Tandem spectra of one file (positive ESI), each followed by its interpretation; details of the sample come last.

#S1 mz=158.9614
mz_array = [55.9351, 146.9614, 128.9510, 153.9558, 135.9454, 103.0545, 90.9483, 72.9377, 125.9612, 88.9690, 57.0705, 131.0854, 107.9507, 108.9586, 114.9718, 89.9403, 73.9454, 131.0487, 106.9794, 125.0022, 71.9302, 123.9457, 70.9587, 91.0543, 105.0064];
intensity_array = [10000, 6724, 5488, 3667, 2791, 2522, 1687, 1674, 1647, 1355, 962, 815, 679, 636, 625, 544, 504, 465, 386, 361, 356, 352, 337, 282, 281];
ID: Reads as inorganic or metal-containing ion. (p = 0.80). Retention time: 2.3 min.

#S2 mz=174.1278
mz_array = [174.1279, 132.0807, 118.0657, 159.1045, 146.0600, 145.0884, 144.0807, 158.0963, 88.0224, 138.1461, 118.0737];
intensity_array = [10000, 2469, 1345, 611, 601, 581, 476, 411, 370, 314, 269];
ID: [M+H]+ of C12H15N; best candidate, uncertain: 2,2,4-Trimethyl-1,2-dihydroquinoline, CC1=CC(C)(C)Nc2ccccc21. (p = 0.64). Retention time: 2.3 min.
Candidates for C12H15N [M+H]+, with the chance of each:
- 0.64 2,2,4-Trimethyl-1,2-dihydroquinoline, CC1=CC(C)(C)Nc2ccccc21
- 0.36 not listed
Annotated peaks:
- 118.0657 = C8H8N+ (loss of C4H8)
- 132.0807 = C9H10N+ (loss of C3H6)
- 144.0807 = C10H10N+ (loss of C2H6)
- 145.0884 = C10H11N+•
- 158.0963 = C11H12N+ (loss of CH4)
- 159.1045 = C11H13N+•
- 174.1279 = C12H16N+ precursor

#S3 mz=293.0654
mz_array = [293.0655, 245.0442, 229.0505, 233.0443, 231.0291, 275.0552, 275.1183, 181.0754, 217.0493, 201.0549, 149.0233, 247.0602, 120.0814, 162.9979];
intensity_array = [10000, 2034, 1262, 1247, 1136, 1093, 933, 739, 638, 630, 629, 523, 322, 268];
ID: Precursor loses H2O to 275.0552, CH2O2 to 247.0602, C2H4O2 to 233.0443, CH2O2 + H2O to 229.0505. By mass alone: 149.0233 C8H5O3+. Retention time: 2.3 min.

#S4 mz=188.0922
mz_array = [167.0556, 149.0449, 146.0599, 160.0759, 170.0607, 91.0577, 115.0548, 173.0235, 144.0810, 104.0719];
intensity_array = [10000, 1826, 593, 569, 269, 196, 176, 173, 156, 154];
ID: Reads as siloxane background ion. (p = 0.95). Retention time: 2.5 min.

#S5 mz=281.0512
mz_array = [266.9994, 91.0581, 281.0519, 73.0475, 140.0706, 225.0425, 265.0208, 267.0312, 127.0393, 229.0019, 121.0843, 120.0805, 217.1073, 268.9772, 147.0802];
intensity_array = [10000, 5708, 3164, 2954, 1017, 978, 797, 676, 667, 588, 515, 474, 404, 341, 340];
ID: Reads as siloxane background ion. (p = 0.95). Retention time: 2.5 min.

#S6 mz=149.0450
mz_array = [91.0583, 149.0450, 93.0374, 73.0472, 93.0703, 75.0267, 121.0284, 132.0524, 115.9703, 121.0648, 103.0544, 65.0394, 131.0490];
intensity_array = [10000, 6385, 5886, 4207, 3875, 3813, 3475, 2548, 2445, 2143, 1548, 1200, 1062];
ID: No annotation. Retention time: 2.4 min.

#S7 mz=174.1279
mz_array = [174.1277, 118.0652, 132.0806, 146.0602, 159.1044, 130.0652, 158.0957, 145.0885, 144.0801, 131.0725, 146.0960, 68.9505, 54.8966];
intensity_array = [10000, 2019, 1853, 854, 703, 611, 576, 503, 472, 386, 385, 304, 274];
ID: [M+H]+ of C12H15N, probably 2,2,4-Trimethyl-1,2-dihydroquinoline, CC1=CC(C)(C)Nc2ccccc21. Class: Quinolines and derivatives. (p = 0.84). Retention time: 2.4 min.
Candidates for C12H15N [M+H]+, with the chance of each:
- 0.84 2,2,4-Trimethyl-1,2-dihydroquinoline, CC1=CC(C)(C)Nc2ccccc21
- 0.16 not listed
Annotated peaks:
- 118.0652 = C8H8N+ (loss of C4H8)
- 130.0652 = C9H8N+ (loss of C3H8)
- 131.0725 = C9H9N+•
- 132.0806 = C9H10N+ (loss of C3H6)
- 145.0885 = C10H11N+•
- 146.0960 = C10H12N+ (loss of C2H4)
- 159.1044 = C11H13N+•
- 174.1277 = C12H16N+ precursor

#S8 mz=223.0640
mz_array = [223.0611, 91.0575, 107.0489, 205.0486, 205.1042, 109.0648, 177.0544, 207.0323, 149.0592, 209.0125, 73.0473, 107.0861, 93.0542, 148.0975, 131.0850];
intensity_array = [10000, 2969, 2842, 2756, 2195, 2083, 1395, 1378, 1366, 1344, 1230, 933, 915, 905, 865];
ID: Reads as siloxane background ion. This scan alone may not settle the call. (p = 0.93). Retention time: 2.4 min.

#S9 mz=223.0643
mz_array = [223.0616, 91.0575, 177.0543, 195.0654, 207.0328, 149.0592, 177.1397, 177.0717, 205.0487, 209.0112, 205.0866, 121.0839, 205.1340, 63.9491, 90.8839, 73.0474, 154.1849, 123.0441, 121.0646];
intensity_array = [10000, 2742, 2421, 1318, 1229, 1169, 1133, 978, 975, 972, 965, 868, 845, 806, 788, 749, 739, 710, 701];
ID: Reads as metal adduct ion. This scan alone may not settle the call. (p = 0.73). Retention time: 2.5 min.

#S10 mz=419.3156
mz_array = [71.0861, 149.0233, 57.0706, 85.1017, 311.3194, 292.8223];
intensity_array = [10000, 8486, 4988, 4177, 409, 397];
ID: Ion C26H43O4+, likely [M+H]+ of C26H42O4; structure open. (p = 0.98). Retention time: 2.4 min.
Candidates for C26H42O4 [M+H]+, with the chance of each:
- 0.30 Diisononyl phthalate, CC(C)CCCCCCOC(=O)c1ccccc1C(=O)OCCCCCCC(C)C
- 0.05 Bis(3,5,5-trimethylhexyl) phthalate, CC(CCOC(=O)c1ccccc1C(=O)OCCC(C)CC(C)(C)C)CC(C)(C)C
- 0.03 bis(2,4-dimethylheptyl) benzene-1,2-dicarboxylate, CCCC(C)CC(C)COC(=O)c1ccccc1C(=O)OCC(C)CC(C)CCC
- 0.62 not listed
Annotated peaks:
- 57.0706 = C4H9+
- 71.0861 = C5H11+
- 85.1017 = C6H13+
- 149.0233 = C8H5O3+

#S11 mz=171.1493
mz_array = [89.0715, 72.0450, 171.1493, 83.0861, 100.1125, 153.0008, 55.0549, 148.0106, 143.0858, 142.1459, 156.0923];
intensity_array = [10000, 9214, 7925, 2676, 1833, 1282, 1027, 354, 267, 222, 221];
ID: Ion C9H19N2O+, likely [M+H]+ of C9H18N2O; structure open. (p = 0.89). Retention time: 2.5 min.
Candidates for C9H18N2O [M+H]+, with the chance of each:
- 0.28 3-Cyclohexyl-1,1-dimethylurea, CN(C)C(=O)NC1CCCCC1
- 0.72 not listed
Annotated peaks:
- 55.0549 = C4H7+
- 72.0450 = C3H6NO+ (loss of C6H13N)
- 83.0861 = C6H11+ (loss of C3H8N2O)
- 89.0715 = C3H9N2O+ (loss of C6H10)
- 100.1125 = C6H14N+ (loss of C3H5NO)
- 171.1493 = C9H19N2O+ precursor

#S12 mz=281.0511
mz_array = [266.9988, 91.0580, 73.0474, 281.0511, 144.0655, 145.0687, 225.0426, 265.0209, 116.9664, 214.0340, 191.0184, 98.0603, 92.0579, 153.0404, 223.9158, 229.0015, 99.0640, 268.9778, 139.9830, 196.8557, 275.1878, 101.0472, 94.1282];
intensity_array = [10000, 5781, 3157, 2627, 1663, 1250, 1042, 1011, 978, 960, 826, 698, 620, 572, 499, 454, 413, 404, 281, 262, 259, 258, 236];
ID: Reads as siloxane background ion. (p = 0.95). Retention time: 2.4 min.

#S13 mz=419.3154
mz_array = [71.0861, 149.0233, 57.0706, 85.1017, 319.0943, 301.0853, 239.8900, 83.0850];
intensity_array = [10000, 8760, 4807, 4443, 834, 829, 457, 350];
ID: Ion C26H43O4+, likely [M+H]+ of C26H42O4; structure open. (p = 0.97). Retention time: 2.3 min.
Candidates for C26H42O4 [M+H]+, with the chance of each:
- 0.30 Diisononyl phthalate, CC(C)CCCCCCOC(=O)c1ccccc1C(=O)OCCCCCCC(C)C
- 0.05 Bis(3,5,5-trimethylhexyl) phthalate, CC(CCOC(=O)c1ccccc1C(=O)OCCC(C)CC(C)(C)C)CC(C)(C)C
- 0.03 bis(2,4-dimethylheptyl) benzene-1,2-dicarboxylate, CCCC(C)CC(C)COC(=O)c1ccccc1C(=O)OCC(C)CC(C)CCC
- 0.62 not listed
Annotated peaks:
- 57.0706 = C4H9+
- 71.0861 = C5H11+
- 85.1017 = C6H13+
- 149.0233 = C8H5O3+

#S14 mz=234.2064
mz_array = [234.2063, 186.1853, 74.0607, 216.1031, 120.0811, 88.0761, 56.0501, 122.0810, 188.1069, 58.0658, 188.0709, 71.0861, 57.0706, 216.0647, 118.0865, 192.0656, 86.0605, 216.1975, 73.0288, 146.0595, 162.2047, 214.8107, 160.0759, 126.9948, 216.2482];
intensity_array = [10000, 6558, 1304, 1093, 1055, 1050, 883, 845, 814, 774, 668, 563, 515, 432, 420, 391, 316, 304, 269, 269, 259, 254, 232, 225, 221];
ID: [M+H]+ of C12H27NO3; best candidate, uncertain: N,N-bis(2-hydroxyethyl)octan-1-amine oxide, CCCCCCCC[N+]([O-])(CCO)CCO. (p = 0.50). Retention time: 2.5 min.
Candidates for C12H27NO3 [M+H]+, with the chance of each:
- 0.50 N,N-bis(2-hydroxyethyl)octan-1-amine oxide, CCCCCCCC[N+]([O-])(CCO)CCO
- 0.03 CCCCC(CC)C[N+]([O-])(CCO)CCO (in silico)
- 0.47 not listed
Annotated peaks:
- 56.0501 = C3H6N+
- 57.0706 = C4H9+
- 58.0658 = C3H8N+
- 71.0861 = C5H11+
- 73.0288 = C3H5O2+
- 74.0607 = C3H8NO+
- 86.0605 = C4H8NO+
- 88.0761 = C4H10NO+
- 118.0865 = C5H12NO2+
- 122.0810 = C4H12NO3+
- 186.1853 = C11H24NO+ (loss of CH4O2)
- 234.2063 = C12H28NO3+ precursor

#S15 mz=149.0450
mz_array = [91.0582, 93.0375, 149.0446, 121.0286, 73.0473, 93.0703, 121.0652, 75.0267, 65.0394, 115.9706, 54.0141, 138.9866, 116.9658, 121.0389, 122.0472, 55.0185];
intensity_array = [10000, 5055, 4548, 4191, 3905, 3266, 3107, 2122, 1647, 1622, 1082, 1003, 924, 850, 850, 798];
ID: No confident match or formula. Retention time: 2.5 min.

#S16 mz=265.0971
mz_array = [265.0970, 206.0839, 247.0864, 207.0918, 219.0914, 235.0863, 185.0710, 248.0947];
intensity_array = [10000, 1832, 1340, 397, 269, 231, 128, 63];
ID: [M+H]+ of C16H12N2O2, probably Perlolyrine, OCc1ccc(-c2nccc3c2[nH]c2ccccc23)o1. (p = 0.74). Retention time: 2.5 min.
Candidates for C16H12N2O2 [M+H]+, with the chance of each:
- 0.74 Perlolyrine, OCc1ccc(-c2nccc3c2[nH]c2ccccc23)o1
- 0.26 not listed
Annotated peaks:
- 185.0710 = C11H9N2O+ (loss of C5H4O)
- 206.0839 = C14H10N2+•
- 207.0918 = C14H11N2+ (loss of C2H2O2)
- 219.0914 = C15H11N2+ (loss of CH2O2)
- 235.0863 = C15H11N2O+ (loss of CH2O)
- 247.0864 = C16H11N2O+ (loss of H2O)
- 265.0970 = C16H13N2O2+ precursor

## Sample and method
Organisms in the study include: Botrytis cinerea, Bacillus subtilis
Acquired on: Q Exactive HF
This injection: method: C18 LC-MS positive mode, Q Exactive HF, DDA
Project: Botrytis-Bacillus - Interaction
Repository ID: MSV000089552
